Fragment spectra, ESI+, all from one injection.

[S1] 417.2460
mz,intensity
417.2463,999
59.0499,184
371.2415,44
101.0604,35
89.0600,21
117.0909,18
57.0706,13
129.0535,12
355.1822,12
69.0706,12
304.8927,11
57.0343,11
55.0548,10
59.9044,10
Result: Neutral losses: CH2O2 to 371.2415. Ranked ion formulas (unconfirmed): C25H37O3S+ (score 0.55, explains 66%). Assuming C25H37O3S+: assigned ions: 371.2415 C24H35OS+, 117.0909 C6H13O2+, 101.0604 C5H9O2+, 69.0706 C5H9+, 59.0499 C3H7O+, 57.0706 C4H9+, 57.0343 C3H5O+, 55.0548 C4H7+. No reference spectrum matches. It comes off at 20.3 min.

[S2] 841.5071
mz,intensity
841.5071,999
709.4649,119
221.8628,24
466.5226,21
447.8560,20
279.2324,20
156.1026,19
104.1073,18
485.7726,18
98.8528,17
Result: Best ion formula, uncertain: C46H74NaO12+. It comes off at 20.3 min.

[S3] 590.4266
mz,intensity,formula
89.0602,999,
133.0860,508,
71.0862,377,C5H11+
291.2327,339,C19H31O2+
247.2058,265,C17H27O+
85.1016,262,C6H13+
66.9638,246,
121.0650,169,C8H9O+
87.0447,159,C4H7O2+
66.9600,140,
165.0909,103,C10H13O2+
139.0155,93,
57.0707,88,C4H9+
254.9155,67,
104.1072,66,
488.2978,51,
425.4256,45,
86.0100,38,
Result: Tentatively CCCCCCCCCc1ccc(OCCOCCOCCOCCOCCOCCOCCOCCO)cc1 or a related isomer (C31H56O9, [M+NH4]+). (p = 0.52). It comes off at 20.4 min.
Possible structures for C31H56O9 [M+NH4]+ (probability): CCCCCCCCCc1ccc(OCCOCCOCCOCCOCCOCCOCCOCCO)cc1 42%; CCCCCCC(C)(C)c1ccc(OCCOCCOCCOCCOCCOCCOCCOCCO)cc1 7%; CCC(C)CCC(CC)c1ccc(OCCOCCOCCOCCOCCOCCOCCOCCO)cc1 3%; something else 48%

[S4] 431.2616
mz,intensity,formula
431.2630,999,precursor
98.9846,145,
213.0011,44,
311.2581,41,C19H35O3+
208.9538,17,
91.0578,17,
89.0603,16,C4H9O2+
120.9672,13,
361.0257,9,
133.0859,8,C6H13O3+
81.0705,8,C6H9+
354.7958,7,
351.2501,7,
315.0967,7,
75.0001,6,
373.1417,6,
57.0706,5,
276.2880,5,
Result: Ion C20H40NaO8+, likely [M+Na]+ of C20H40O8; structure open. Likely class: Carboxylic acids and derivatives. Another ion of the same compound would help confirm this. (p = 0.88). It comes off at 20.2 min.

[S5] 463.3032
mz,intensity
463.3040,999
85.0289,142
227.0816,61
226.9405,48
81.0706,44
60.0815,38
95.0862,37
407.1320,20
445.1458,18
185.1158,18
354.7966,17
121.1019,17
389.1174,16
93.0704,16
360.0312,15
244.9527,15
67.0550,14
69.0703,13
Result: By mass alone: 121.1019 C9H13+, 95.0862 C7H11+, 93.0704 C7H9+, 85.0289 C4H5O2+, 81.0706 C6H9+, 69.0703 C5H9+, 67.0550 C5H7+, 60.0815 C3H10N+. No confident formula. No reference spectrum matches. It comes off at 20.2 min.

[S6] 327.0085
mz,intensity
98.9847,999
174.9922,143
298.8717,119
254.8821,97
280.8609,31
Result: Best ion formula, uncertain: C9H19Cl3O4P+. It comes off at 20.3 min.

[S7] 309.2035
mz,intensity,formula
309.2036,999,precursor
59.0499,718,C3H7O+
117.0913,117,C6H13O2+
181.0862,76,
57.0343,65,C3H5O+
221.1511,63,C12H22NaO2+ (loss of C4H8O2)
294.8374,57,
111.0420,40,C4H8NaO2+
107.0494,34,C7H7O+
111.1172,34,C8H15+
149.0597,28,
95.0859,28,
57.0706,23,
69.0704,23,
Result: Tentatively 2,2,4-Trimethyl-1,3-pentadienol diisobutyrate, CC(C)C(=O)OCC(C)(C)C(OC(=O)C(C)C)C(C)C (C16H30O4, [M+Na]+). (p = 0.52). It comes off at 20.3 min.
Possible structures for C16H30O4 [M+Na]+ (probability): 2,2,4-Trimethyl-1,3-pentadienol diisobutyrate, CC(C)C(=O)OCC(C)(C)C(OC(=O)C(C)C)C(C)C 52%; something else 48%

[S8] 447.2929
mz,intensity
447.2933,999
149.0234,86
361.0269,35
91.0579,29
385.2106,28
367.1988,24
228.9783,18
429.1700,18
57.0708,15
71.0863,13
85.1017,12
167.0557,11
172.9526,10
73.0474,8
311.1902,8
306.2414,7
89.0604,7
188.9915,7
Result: The ion is C21H44NaO8+. Another ion of the same compound would help confirm this. It comes off at 20.2 min.

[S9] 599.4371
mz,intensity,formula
59.0499,999,C3H7O+
117.0912,183,C6H13O2+
101.0602,180,C5H9O2+
89.0601,108,C4H9O2+
57.0342,43,C3H5O+
115.0755,33,
402.7361,29,
104.1068,28,
525.7060,26,
127.0329,25,
218.2290,25,
168.0726,23,
60.9829,23,
Result: Tentatively CC(O)COC(C)COC(C)COC(C)COC(C)COCC(C)OCC(C)OCC(C)OCC(C)OCC(C)O or a related isomer (C30H62O11, [M+H]+). Likely class: Organooxygen compounds. (p = 0.52). It comes off at 20.2 min.
Possible structures for C30H62O11 [M+H]+ (probability): PPG (10), CC(O)COC(C)COC(C)COC(C)COC(C)COC(C)COC(C)COC(C)COC(C)COC(C)CO 30%; CC(O)COC(C)COC(C)COC(C)COC(C)COCC(C)OCC(C)OCC(C)OCC(C)OCC(C)O 13%; something else 57%

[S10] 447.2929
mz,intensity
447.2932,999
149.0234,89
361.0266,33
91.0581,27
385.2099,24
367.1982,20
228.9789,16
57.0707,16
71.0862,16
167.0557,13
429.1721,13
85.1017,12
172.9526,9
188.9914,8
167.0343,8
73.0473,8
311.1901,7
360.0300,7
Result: Best ion formula, uncertain: C21H44NaO8+. Another ion of the same compound would help confirm this. It comes off at 20.4 min.

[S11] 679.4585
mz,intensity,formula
679.4598,999,precursor
89.0603,157,C4H9O2+ (piece *COC(C)CO)
133.0861,98,C6H13O3+
71.0862,37,C5H11+
247.2072,30,C17H27O+
85.1018,25,C6H13+
177.1117,22,
149.9163,18,
356.9144,17,
156.9932,17,
87.0445,16,C4H7O2+
131.0707,16,C6H11O3+
Result: [M+Na]+ of C33H68O12, probably PPG (11), CC(O)COC(C)COC(C)COC(C)COC(C)COC(C)COC(C)COC(C)COC(C)COC(C)COC(C)CO. Another ion of the same compound would help confirm this. (p = 0.77). It comes off at 20.2 min.

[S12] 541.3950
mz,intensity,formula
59.0499,999,C3H7O+
117.0913,225,C6H13O2+
146.9818,210,
101.0598,192,C5H9O2+
327.1298,123,
326.1345,104,
57.0342,96,C3H5O+
337.2743,91,
86.0969,70,
483.2473,64,
259.2061,63,C18H27O+
115.0758,29,
481.1320,28,
104.1077,27,
480.1362,26,
Result: Tentatively PPG (9), CC(O)COC(C)COC(C)COC(C)COC(C)COC(C)COC(C)COC(C)COC(C)CO (C27H56O10, [M+H]+). Likely class: Organooxygen compounds. (p = 0.69). It comes off at 20.4 min.
Possible structures for C27H56O10 [M+H]+ (probability): PPG (9), CC(O)COC(C)COC(C)COC(C)COC(C)COC(C)COC(C)COC(C)COC(C)CO 69%; something else 31%

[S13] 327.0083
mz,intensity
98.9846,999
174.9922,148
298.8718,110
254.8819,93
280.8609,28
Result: Best ion formula, uncertain: C9H19Cl3O4P+. It comes off at 20.4 min.

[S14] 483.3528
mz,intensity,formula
59.0499,999,C3H7O+
117.0914,234,C6H13O2+
184.0733,181,C9H12O4+•
101.0601,178,C5H9O2+
104.1074,169,
311.2586,151,
57.0343,88,C3H5O+
89.0602,52,C4H9O2+
115.0758,47,C6H11O2+
403.2362,45,
57.0706,24,
Result: Ion C24H51O9+, likely [M+H]+ of C24H50O9; structure open. Likely class: Organooxygen compounds. (p = 0.85). It comes off at 20.4 min.
Possible structures for C24H50O9 [M+H]+ (probability): PPG (8), CC(O)COC(C)COC(C)COC(C)COC(C)COC(C)COC(C)COC(C)CO 30%; CC(O)COC(C)COC(C)COC(C)COCC(C)OCC(C)OCC(C)OCC(C)O 9%; something else 61%

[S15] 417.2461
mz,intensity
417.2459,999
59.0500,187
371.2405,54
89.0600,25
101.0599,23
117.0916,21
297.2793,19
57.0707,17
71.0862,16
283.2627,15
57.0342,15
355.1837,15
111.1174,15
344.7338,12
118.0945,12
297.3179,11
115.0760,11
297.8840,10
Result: By mass alone: 117.0916 C6H13O2+, 115.0760 C6H11O2+, 111.1174 C8H15+, 101.0599 C5H9O2+, 89.0600 C4H9O2+, 71.0862 C5H11+, 57.0342 C3H5O+. No confident formula. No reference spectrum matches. It comes off at 20.4 min.

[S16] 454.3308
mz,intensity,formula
104.1074,999,C5H14NO+
312.2612,355,
184.0733,135,C5H15NO4P+
313.2640,99,
454.3305,85,precursor
311.2577,75,
62.0608,61,C2H8NO+
86.0969,60,C5H12N+
59.0499,38,
125.0000,38,
220.9356,27,
57.0706,24,
155.0106,24,
281.2666,24,
60.0815,22,
105.1108,22,
Result: Likely the lipid LPC O-14:0 (C22H48NO6P, [M+H]+). (p = 0.74). It comes off at 20.2 min.

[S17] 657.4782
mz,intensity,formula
59.0500,999,C3H7O+
117.0914,245,C6H13O2+
101.0601,202,C5H9O2+
268.2644,161,
57.0343,60,C3H5O+
89.0603,44,C4H9O2+ (piece *COC(C)CO)
421.8561,43,
619.4049,39,
57.0704,39,
445.2331,37,
222.0994,35,
234.7586,34,
244.2482,34,
59.9079,32,
Result: [M+H]+ of C33H68O12, probably PPG (11), CC(O)COC(C)COC(C)COC(C)COC(C)COC(C)COC(C)COC(C)COC(C)COC(C)COC(C)CO. Likely class: Organooxygen compounds. (p = 0.90). It comes off at 20.3 min.
Possible structures for C33H68O12 [M+H]+ (probability): PPG (11), CC(O)COC(C)COC(C)COC(C)COC(C)COC(C)COC(C)COC(C)COC(C)COC(C)COC(C)CO 90%; something else 10%

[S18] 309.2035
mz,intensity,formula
309.2034,999,precursor
59.0500,668,C3H7O+
117.0913,121,C6H13O2+
181.0864,69,
57.0343,65,C3H5O+
221.1511,65,C12H22NaO2+ (loss of C4H8O2)
111.0421,43,C4H8NaO2+
294.8358,37,
111.1173,33,C8H15+
57.0706,32,C4H9+
107.0494,25,
69.0705,25,
95.0861,23,
149.0597,22,
277.2144,21,
Result: Tentatively 2,2,4-Trimethyl-1,3-pentadienol diisobutyrate, CC(C)C(=O)OCC(C)(C)C(OC(=O)C(C)C)C(C)C (C16H30O4, [M+Na]+). (p = 0.52). It comes off at 20.3 min.
Possible structures for C16H30O4 [M+Na]+ (probability): 2,2,4-Trimethyl-1,3-pentadienol diisobutyrate, CC(C)C(=O)OCC(C)(C)C(OC(=O)C(C)C)C(C)C 52%; something else 48%

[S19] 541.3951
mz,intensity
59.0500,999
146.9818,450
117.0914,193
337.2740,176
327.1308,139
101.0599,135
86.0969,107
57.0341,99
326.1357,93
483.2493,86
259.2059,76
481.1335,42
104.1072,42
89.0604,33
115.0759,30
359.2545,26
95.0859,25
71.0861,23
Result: By mass alone: 117.0914 C6H13O2+, 101.0599 C5H9O2+, 86.0969 C5H12N+, 57.0341 C3H5O+. No confident formula. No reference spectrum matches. It comes off at 20.2 min.

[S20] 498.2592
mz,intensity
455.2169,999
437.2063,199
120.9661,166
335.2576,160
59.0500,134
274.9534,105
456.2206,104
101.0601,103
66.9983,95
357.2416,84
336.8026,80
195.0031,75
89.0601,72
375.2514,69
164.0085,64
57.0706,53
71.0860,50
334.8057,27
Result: The ion is C23H42NNaO7P+. It comes off at 20.2 min.

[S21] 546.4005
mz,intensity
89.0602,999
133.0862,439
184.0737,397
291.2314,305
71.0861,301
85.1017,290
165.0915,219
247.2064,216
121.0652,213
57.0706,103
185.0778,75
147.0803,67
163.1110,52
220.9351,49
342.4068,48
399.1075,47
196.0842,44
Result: By mass alone: 133.0862 C6H13O3+, 121.0652 C8H9O+, 89.0602 C4H9O2+, 85.1017 C6H13+, 71.0861 C5H11+, 57.0706 C4H9+. No confident formula. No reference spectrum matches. It comes off at 20.2 min.

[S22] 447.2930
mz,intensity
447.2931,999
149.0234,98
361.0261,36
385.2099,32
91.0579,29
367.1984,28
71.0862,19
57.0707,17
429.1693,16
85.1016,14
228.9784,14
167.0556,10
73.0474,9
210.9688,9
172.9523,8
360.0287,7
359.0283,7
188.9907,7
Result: The ion is C21H44NaO8+. Another ion of the same compound would help confirm this. It comes off at 20.3 min.

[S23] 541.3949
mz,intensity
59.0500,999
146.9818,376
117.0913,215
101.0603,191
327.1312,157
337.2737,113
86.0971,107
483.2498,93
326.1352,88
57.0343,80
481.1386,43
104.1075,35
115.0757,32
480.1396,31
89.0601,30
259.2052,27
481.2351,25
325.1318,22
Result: By mass alone: 117.0913 C6H13O2+, 101.0603 C5H9O2+, 86.0971 C5H12N+. No confident formula. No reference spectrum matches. It comes off at 20.3 min.

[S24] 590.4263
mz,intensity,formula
89.0603,999,
133.0861,608,
71.0863,416,C5H11+
291.2316,344,
85.1016,276,C6H13+
247.2061,261,C17H27O+
57.0706,194,C4H9+
165.0913,177,C10H13O2+
121.0653,155,C8H9O+
104.1075,81,
87.0444,79,C4H7O2+
177.1124,70,
147.0801,52,C10H11O+
139.0160,51,
104.9372,46,
581.8470,43,
211.9727,40,
Result: Tentatively CCCCCCCCCc1ccc(OCCOCCOCCOCCOCCOCCOCCOCCO)cc1 or a related isomer (C31H56O9, [M+NH4]+). Likely class: Phenol ethers. (p = 0.53). It comes off at 20.3 min.
Possible structures for C31H56O9 [M+NH4]+ (probability): CCCCCCCCCc1ccc(OCCOCCOCCOCCOCCOCCOCCOCCO)cc1 42%; CCCCCCC(C)(C)c1ccc(OCCOCCOCCOCCOCCOCCOCCOCCO)cc1 7%; CCC(C)CCC(CC)c1ccc(OCCOCCOCCOCCOCCOCCOCCOCCO)cc1 3%; something else 48%

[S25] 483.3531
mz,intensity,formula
59.0500,999,C3H7O+
184.0735,284,C9H12O4+•
104.1073,249,
101.0602,216,C5H9O2+
117.0914,178,C6H13O2+
311.2583,82,
57.0344,67,C3H5O+
89.0603,48,C4H9O2+
185.0773,40,
133.0858,38,
403.2393,33,
Result: Ion C24H51O9+, likely [M+H]+ of C24H50O9; structure open. Likely class: Organooxygen compounds. (p = 0.86). It comes off at 20.3 min.
Possible structures for C24H50O9 [M+H]+ (probability): PPG (8), CC(O)COC(C)COC(C)COC(C)COC(C)COC(C)COC(C)COC(C)CO 30%; CC(O)COC(C)COC(C)COC(C)COCC(C)OCC(C)OCC(C)OCC(C)O 9%; something else 61%

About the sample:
Organism: Bathymodiolus childressi
Instrument: Q Exactive
Preparation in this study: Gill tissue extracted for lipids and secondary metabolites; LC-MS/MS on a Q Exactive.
Sample: material: gill tissue
Dataset: Bathymodiolus comp
MassIVE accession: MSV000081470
